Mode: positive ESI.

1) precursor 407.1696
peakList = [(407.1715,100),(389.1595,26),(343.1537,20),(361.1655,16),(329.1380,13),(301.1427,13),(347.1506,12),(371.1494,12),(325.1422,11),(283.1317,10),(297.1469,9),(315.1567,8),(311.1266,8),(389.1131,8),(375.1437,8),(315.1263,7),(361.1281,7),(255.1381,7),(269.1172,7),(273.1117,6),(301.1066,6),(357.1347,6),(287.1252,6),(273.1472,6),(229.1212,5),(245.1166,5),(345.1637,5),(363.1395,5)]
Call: Mass differences fit C2H6O to 361.1281, CH2O2 + H2O to 343.1537, C6H10O5 to 245.1166. Eluted at 5.1 min.

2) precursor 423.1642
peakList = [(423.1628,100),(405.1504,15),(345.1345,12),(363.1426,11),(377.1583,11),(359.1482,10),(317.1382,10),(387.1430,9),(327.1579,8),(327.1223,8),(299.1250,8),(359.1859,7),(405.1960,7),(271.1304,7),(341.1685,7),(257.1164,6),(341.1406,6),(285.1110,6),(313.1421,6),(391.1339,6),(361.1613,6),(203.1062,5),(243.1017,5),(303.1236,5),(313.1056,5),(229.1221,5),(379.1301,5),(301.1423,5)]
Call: Mass differences fit 2 H2O to 387.1430, CH2O2 to 377.1583, C2H4O2 to 363.1426, CH2O2 + H2O to 359.1482. Likely formula C21H26O9 ([M+H]+, ion C21H27O9+). Eluted at 5.2 min.

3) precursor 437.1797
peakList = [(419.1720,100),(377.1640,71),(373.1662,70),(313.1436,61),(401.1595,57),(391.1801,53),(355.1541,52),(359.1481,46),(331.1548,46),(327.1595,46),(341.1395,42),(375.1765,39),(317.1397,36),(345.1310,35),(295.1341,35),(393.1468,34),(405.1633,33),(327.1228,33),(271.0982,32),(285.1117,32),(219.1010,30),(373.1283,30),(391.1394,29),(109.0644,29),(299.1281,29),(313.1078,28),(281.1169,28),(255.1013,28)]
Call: Low-mass fragments fit 109.0644 C7H9O+. Eluted at 5.1 min.

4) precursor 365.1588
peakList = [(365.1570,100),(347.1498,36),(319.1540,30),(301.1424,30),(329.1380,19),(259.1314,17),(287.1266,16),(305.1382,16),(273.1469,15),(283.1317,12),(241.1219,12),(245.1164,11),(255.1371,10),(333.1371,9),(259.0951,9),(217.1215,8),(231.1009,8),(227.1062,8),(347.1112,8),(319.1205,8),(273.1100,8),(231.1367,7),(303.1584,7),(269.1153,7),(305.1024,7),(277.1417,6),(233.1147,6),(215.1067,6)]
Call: Mass differences fit 2 H2O to 329.1380, C2H4O2 to 305.1382, CH2O2 + H2O to 301.1424. Likely formula C19H24O7 ([M+H]+, ion C19H25O7+). Eluted at 5.0 min.

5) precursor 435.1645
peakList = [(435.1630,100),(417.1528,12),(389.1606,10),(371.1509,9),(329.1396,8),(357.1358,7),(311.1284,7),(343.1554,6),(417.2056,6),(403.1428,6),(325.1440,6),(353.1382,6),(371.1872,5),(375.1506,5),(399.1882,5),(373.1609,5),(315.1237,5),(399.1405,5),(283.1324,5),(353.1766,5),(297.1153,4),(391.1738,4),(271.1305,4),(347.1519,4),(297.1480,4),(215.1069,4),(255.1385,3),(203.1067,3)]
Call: Mass differences fit H2O to 417.1528, CO2 to 391.1738. Ion formula C22H27O9+; adduct and structure open. A better scan would help confirm this. Eluted at 5.1 min.

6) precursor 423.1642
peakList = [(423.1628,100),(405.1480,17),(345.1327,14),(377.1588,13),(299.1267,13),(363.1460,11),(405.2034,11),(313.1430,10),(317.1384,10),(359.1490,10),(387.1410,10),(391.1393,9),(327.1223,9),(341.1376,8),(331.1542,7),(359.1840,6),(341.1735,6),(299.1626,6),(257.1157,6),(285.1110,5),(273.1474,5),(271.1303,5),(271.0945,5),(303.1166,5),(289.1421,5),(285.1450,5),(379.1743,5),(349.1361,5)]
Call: Mass differences fit 2 H2O to 387.1410, CO2 to 379.1743, CH2O2 to 377.1588. Likely formula C21H26O9 ([M+H]+, ion C21H27O9+). Eluted at 5.3 min.

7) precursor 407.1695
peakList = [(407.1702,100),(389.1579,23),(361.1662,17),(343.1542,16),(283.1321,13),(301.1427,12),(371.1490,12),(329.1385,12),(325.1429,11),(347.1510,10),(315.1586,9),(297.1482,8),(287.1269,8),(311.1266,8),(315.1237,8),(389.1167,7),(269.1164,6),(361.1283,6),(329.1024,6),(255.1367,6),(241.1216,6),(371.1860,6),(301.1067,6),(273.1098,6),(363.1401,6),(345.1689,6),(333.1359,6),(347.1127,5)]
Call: Mass differences fit H2O to 389.1579. Likely formula C21H26O8 ([M+H]+, ion C21H27O8+). Eluted at 5.1 min.

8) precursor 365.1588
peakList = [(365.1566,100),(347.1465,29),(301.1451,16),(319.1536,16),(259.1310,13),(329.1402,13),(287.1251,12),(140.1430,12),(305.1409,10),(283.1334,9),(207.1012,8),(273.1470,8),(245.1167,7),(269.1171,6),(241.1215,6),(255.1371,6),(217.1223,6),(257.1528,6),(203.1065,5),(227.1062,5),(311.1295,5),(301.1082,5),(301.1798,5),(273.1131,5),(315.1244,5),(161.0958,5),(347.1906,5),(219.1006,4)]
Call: Mass differences fit H2O to 347.1465, CH2O2 to 319.1536, C6H10O4 to 219.1006, C6H10O5 to 203.1065. Likely formula C19H24O7 ([M+H]+, ion C19H25O7+). Eluted at 5.3 min.

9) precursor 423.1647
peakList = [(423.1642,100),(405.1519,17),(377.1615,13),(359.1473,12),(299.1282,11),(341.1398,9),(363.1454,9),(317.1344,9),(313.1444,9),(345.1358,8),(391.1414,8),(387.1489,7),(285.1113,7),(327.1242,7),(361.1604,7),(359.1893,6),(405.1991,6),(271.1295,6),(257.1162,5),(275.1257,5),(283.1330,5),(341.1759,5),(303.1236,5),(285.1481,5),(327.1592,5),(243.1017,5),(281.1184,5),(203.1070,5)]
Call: Mass differences fit H2O to 405.1519, CH2O2 + H2O to 359.1473, C6H12O6 to 243.1017. Likely formula C21H26O9 ([M+H]+, ion C21H27O9+). Eluted at 5.1 min.

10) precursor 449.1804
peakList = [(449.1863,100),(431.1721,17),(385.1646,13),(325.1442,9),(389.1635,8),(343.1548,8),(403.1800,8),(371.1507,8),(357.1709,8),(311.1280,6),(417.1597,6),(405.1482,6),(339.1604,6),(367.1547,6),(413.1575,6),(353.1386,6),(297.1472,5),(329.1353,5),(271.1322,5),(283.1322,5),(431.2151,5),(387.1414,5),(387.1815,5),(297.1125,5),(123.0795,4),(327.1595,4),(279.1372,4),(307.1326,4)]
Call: Mass differences fit 2 H2O to 413.1575, CH2O2 + H2O to 385.1646. Low-mass fragments fit 123.0795 C8H11O+. Eluted at 5.1 min.

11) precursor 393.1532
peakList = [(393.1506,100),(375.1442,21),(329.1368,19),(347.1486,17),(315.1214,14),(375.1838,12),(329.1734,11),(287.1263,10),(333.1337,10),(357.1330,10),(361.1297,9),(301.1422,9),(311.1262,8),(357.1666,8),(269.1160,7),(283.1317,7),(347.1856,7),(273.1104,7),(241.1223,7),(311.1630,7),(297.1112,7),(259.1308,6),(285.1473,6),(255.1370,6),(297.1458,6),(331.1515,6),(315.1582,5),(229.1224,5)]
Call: Mass differences fit CH2O2 + H2O to 329.1368. Likely formula C20H24O8 ([M+H]+, ion C20H25O8+). Eluted at 5.2 min.

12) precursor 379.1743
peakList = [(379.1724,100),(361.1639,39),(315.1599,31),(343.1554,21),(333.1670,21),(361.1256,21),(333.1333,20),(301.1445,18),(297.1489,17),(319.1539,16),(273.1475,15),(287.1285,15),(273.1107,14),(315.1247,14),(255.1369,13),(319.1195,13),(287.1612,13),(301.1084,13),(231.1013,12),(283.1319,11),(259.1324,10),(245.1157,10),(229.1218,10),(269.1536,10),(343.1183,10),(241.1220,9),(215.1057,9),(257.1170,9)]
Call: Mass differences fit H2O to 361.1639, CH2O2 to 333.1670. Tentative composition C20H27O7+. A better scan would help confirm this. Eluted at 5.2 min.

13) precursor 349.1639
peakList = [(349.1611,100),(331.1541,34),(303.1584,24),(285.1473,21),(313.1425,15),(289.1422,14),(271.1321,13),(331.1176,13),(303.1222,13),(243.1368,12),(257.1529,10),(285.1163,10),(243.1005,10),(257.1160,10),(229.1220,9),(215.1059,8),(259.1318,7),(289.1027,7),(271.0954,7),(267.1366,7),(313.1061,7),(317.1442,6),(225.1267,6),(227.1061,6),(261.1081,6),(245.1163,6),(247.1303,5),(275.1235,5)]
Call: Mass differences fit 2 H2O to 313.1425, CH2O2 to 303.1584, C2H4O2 to 289.1422, CH2O2 + H2O to 285.1473. Ion formula C19H25O6+; adduct and structure open. Eluted at 5.2 min.

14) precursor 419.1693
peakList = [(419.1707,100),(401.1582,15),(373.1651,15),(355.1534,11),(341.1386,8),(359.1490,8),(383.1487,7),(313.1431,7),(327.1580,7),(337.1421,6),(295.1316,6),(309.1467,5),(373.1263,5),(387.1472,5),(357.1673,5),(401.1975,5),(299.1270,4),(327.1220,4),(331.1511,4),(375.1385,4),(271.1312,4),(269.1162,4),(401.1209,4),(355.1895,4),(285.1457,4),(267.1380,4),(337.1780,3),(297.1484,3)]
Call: Mass differences fit H2O to 401.1582, C2H6O to 373.1263, CH2O2 + H2O to 355.1534. Tentative composition C22H27O8+. Eluted at 5.2 min.

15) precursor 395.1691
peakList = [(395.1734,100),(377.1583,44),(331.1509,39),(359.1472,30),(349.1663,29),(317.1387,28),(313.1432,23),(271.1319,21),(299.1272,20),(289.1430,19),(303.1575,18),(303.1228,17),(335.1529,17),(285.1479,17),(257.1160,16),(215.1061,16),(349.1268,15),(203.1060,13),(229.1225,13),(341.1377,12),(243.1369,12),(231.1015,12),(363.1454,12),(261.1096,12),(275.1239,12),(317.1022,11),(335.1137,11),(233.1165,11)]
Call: Mass differences fit H2O to 377.1583, 2 H2O to 359.1472, C2H6O to 349.1268, C6H12O6 to 215.1061. Eluted at 5.1 min.

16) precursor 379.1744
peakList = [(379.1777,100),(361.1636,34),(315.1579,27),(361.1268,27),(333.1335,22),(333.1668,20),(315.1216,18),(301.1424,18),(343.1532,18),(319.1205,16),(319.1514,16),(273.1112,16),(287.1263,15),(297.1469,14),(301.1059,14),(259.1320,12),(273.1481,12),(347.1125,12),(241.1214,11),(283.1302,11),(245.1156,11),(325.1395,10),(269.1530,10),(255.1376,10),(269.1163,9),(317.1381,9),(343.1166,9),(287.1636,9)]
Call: Mass differences fit H2O to 361.1636, 2 H2O to 343.1532, C2H4O2 to 319.1514, CH2O2 + H2O to 315.1579. Eluted at 5.0 min.

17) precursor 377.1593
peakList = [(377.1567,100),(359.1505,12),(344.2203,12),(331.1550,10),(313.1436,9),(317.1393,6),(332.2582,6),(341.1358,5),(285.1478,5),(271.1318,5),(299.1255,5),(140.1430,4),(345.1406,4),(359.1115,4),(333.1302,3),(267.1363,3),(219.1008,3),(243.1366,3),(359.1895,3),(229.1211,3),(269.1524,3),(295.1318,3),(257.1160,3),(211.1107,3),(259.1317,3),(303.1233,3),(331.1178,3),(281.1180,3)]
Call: Mass differences fit CH2O2 + H2O to 313.1436. Tentative composition C20H25O7+. Eluted at 5.0 min.

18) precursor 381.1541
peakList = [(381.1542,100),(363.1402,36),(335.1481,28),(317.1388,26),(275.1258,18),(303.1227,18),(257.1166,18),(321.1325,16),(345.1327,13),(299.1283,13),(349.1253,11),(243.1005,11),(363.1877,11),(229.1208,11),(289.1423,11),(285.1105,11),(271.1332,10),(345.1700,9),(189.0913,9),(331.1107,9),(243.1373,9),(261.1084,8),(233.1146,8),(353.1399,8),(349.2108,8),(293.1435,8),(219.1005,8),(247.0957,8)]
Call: Mass differences fit 2 H2O to 345.1327, CH2O2 to 335.1481, C2H4O2 to 321.1325, C6H10O5 to 219.1005. Likely formula C19H24O8 ([M+H]+, ion C19H25O8+). Eluted at 5.1 min.

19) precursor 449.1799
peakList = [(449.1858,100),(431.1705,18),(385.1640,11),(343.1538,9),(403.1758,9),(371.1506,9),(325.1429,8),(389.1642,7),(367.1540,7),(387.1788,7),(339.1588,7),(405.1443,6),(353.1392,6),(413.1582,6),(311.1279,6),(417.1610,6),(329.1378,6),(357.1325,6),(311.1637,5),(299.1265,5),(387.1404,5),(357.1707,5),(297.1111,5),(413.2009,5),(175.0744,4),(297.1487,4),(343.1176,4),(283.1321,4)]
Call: Mass differences fit 2 H2O to 413.1582, CH2O2 + H2O to 385.1640. Formula candidates: C24H25N4O5+ (82% of fragment height). Eluted at 5.1 min.

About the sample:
Source given for the study: environmental samples
MS platform: Q Exactive
Study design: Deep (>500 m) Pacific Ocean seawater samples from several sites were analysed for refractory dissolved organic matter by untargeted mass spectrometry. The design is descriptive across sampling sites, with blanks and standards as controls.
Setting: California Current Ecosystem, deep water (>500 m)
Material: deep seawater dissolved organic matter
Data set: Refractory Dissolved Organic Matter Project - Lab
